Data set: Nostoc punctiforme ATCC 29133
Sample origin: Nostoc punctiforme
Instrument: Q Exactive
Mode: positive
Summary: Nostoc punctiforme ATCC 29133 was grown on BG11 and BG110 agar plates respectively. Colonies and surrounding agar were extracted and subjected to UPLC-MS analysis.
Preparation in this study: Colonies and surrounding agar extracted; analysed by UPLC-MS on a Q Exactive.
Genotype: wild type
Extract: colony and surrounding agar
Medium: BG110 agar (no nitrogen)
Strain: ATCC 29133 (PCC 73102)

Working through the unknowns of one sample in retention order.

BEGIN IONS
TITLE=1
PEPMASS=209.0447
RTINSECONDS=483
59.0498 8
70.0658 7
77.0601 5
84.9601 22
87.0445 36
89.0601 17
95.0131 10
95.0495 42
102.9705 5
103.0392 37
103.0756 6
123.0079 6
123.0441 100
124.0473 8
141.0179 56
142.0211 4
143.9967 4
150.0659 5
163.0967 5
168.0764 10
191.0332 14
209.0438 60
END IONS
Fragments with one fitting formula: 103.0392 C4H7O3+, 95.0495 C6H7O+, 95.0131 C5H3O2+, 87.0445 C4H7O2+, 59.0498 C3H7O+. No confident formula. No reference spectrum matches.

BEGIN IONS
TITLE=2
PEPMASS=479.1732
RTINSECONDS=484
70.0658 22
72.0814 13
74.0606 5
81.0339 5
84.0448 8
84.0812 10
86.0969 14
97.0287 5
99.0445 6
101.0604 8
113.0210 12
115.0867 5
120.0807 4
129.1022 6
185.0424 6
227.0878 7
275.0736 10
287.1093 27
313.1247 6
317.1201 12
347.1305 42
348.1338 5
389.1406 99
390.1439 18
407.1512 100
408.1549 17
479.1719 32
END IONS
Fragments with one fitting formula: 101.0604 C5H9O2+, 99.0445 C5H7O2+, 86.0969 C5H12N+, 84.0812 C5H10N+, 84.0448 C4H6NO+, 72.0814 C4H10N+, 70.0658 C4H8N+. No confident formula. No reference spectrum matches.

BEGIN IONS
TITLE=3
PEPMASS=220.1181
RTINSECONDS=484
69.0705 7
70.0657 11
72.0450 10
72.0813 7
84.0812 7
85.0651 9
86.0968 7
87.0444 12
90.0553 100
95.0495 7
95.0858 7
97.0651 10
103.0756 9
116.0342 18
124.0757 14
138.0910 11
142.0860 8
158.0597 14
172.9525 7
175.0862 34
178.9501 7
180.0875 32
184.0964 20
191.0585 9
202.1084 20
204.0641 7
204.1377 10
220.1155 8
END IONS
Fragments with one fitting formula: 116.0342 C4H6NO3+, 103.0756 C5H11O2+, 97.0651 C6H9O+, 90.0553 C3H8NO2+, 87.0444 C4H7O2+, 86.0968 C5H12N+, 85.0651 C5H9O+, 84.0812 C5H10N+, 72.0813 C4H10N+, 72.0450 C3H6NO+, 70.0657 C4H8N+, 69.0705 C5H9+. No confident formula. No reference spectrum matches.
